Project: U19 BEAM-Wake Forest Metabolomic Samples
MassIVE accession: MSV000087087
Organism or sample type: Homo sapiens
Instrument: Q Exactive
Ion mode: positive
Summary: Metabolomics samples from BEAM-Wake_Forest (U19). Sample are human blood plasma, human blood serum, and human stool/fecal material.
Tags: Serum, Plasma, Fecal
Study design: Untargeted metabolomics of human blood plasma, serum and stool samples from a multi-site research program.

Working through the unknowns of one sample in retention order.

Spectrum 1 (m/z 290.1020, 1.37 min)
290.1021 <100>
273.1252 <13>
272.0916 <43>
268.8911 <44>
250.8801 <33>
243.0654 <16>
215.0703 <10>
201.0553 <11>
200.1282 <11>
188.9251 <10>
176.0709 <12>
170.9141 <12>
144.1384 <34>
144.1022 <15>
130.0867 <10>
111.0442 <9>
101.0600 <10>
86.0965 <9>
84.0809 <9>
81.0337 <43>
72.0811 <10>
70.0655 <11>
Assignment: Tentative composition C15H16NO5+. This scan alone may not settle the call. Estimated probability 0.81.
Peaks: 70.0655 C4H8N+; 72.0811 C4H10N+; 81.0337 C5H5O+; 84.0809 C5H10N+; 101.0600 C5H9O2+; 111.0442 C6H7O2+; 176.0709 C10H10NO2+; 201.0553 C12H9O3+ loss of C3H7NO2; 215.0703 C13H11O3+ loss of C2H5NO2; 243.0654 C14H11O4+ loss of CH5NO; 272.0916 C15H14NO4+ loss of H2O; 290.1021 precursor

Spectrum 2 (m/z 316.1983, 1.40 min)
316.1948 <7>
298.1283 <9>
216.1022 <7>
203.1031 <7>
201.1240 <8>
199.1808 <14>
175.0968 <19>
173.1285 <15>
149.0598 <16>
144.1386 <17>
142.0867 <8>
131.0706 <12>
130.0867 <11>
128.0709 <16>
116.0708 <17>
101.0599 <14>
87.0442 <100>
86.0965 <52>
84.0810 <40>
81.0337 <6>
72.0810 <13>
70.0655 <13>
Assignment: Tentative formulas, best first: C13H26N5O4+ (93% of fragment height). Fragments with one fitting formula: 173.1285 C8H17N2O2+, 144.1386 C8H18NO+, 142.0867 C7H12NO2+, 130.0867 C6H12NO2+, 128.0709 C6H10NO2+, 116.0708 C5H10NO2+, 101.0599 C5H9O2+, 87.0442 C4H7O2+, 86.0965 C5H12N+, 84.0810 C5H10N+, 81.0337 C5H5O+, 72.0810 C4H10N+, 70.0655 C4H8N+.

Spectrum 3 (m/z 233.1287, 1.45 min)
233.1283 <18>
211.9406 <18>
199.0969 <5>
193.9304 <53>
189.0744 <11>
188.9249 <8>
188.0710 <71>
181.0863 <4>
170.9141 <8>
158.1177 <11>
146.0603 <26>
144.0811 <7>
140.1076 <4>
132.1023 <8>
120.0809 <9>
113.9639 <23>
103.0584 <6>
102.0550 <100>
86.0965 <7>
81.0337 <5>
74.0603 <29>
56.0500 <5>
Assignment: Likely 2-(dimethylamino)-3-(1H-indol-3-yl)propanoic acid, CN(C)C(Cc1c[nH]c2ccccc12)C(=O)O (C13H16N2O2, [M+H]+). Estimated probability 0.72.
Possible structures for C13H16N2O2 [M+H]+ (probability): 0.72 2-(dimethylamino)-3-(1H-indol-3-yl)propanoic acid, CN(C)C(Cc1c[nH]c2ccccc12)C(=O)O; 0.28 something else
Peaks: 56.0500 C3H6N+; 74.0603 C3H8NO+; 81.0337 C5H5O+; 86.0965 C5H12N+; 102.0550 C4H8NO2+ (*C(C(=O)O)N(C)C); 120.0809 C8H10N+; 140.1076 C8H14NO+ loss of C5H3NO; 144.0811 C10H10N+ loss of C3H7NO2; 146.0603 C9H8NO+ loss of C4H9NO; 188.0710 C11H10NO2+ loss of C2H7N; 233.1283 precursor

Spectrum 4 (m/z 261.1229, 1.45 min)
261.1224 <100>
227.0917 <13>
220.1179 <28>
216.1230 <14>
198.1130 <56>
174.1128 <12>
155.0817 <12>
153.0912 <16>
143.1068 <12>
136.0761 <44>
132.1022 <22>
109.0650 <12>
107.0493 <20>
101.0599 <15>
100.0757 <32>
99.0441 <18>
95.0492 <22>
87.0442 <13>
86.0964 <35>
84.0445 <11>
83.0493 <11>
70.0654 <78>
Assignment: [M+H]+ of C14H16N2O3; probably cyclo(tyrosyl-prolyl), O=C1NC(Cc2ccc(O)cc2)C(=O)N2CCCC12 or a near isomer. Estimated probability 0.88.
Possible structures for C14H16N2O3 [M+H]+ (probability): 0.32 cyclo(tyrosyl-prolyl), O=C1NC(Cc2ccc(O)cc2)C(=O)N2CCCC12; 0.68 something else
Peaks: 70.0654 C4H8N+; 83.0493 C5H7O+; 84.0445 C4H6NO+; 86.0964 C5H12N+; 87.0442 C4H7O2+; 95.0492 C6H7O+; 99.0441 C5H7O2+; 100.0757 C5H10NO+; 101.0599 C5H9O2+; 107.0493 C7H7O+; 109.0650 C7H9O+; 136.0761 C8H10NO+; 153.0912 C9H13O2+; 155.0817 C7H11N2O2+; 261.1224 precursor

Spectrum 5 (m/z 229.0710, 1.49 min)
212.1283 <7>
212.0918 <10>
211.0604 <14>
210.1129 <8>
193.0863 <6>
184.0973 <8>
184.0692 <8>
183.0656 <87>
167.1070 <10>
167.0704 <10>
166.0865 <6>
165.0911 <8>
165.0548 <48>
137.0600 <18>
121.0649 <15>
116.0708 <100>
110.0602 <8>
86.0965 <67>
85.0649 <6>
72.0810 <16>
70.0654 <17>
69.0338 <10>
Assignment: Neutral losses: H2O to 211.0604, CH2O2 to 183.0656, CH2O2 + H2O to 165.0548. Fragments with one fitting formula: 166.0865 C9H12NO2+, 137.0600 C8H9O2+, 121.0649 C8H9O+, 110.0602 C6H8NO+, 85.0649 C5H9O+, 70.0654 C4H8N+, 69.0338 C4H5O+.

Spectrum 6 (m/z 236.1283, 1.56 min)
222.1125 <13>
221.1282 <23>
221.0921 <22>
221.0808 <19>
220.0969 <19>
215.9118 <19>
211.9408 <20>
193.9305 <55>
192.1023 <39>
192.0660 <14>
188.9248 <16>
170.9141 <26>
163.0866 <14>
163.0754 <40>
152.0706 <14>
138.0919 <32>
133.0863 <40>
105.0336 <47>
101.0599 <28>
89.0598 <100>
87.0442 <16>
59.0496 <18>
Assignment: Tentative composition C13H18NO3+. Estimated probability 0.82.
Peaks: 59.0496 C3H7O+; 87.0442 C4H7O2+; 101.0599 C5H9O2+; 105.0336 C7H5O+; 138.0919 C8H12NO+ loss of C5H6O2; 152.0706 C8H10NO2+ loss of C5H8O; 163.0754 C10H11O2+ loss of C3H7NO; 192.0660 C10H10NO3+ loss of C3H8; 192.1023 C11H14NO2+ loss of C2H4O; 220.0969 C12H14NO3+ loss of CH4; 222.1125 C12H16NO3+ loss of CH2

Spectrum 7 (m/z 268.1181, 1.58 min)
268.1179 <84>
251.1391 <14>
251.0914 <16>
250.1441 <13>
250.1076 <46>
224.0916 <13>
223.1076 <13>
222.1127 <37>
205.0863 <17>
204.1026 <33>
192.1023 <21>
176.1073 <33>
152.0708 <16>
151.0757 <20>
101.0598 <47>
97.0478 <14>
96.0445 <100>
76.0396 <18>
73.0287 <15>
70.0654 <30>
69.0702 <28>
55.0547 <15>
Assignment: Composition C13H18NO5+; not identified further. This scan alone may not settle the call. Estimated probability 0.97.
Peaks: 55.0547 C4H7+; 69.0702 C5H9+; 70.0654 C4H8N+; 73.0287 C3H5O2+; 76.0396 C2H6NO2+; 96.0445 C5H6NO+; 101.0598 C5H9O2+; 151.0757 C9H11O2+; 152.0708 C8H10NO2+; 176.1073 C11H14NO+ loss of C2H4O4; 192.1023 C11H14NO2+ loss of C2H4O3; 204.1026 C12H14NO2+ loss of CH2O2 + H2O; 205.0863 C12H13O3+ loss of CH5NO2; 222.1127 C12H16NO3+ loss of CH2O2; 224.0916 C11H14NO4+ loss of C2H4O; 250.1076 C13H16NO4+ loss of H2O; 251.0914 C13H15O5+ loss of NH3; 268.1179 precursor

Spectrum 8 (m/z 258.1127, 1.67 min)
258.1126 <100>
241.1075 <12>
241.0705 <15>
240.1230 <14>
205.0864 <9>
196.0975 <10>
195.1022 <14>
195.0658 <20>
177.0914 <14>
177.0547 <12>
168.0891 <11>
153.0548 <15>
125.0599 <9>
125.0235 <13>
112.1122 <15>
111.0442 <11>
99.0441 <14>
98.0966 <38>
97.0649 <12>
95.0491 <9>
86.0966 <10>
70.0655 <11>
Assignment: Tentative composition C15H16NO3+. Estimated probability 0.59.
Peaks: 70.0655 C4H8N+; 95.0491 C6H7O+; 97.0649 C6H9O+; 99.0441 C5H7O2+; 111.0442 C6H7O2+; 125.0235 C6H5O3+; 125.0599 C7H9O2+; 153.0548 C8H9O3+; 177.0547 C10H9O3+ loss of C5H7N; 177.0914 C11H13O2+ loss of C4H3NO; 205.0864 C12H13O3+ loss of C3H3N; 258.1126 precursor
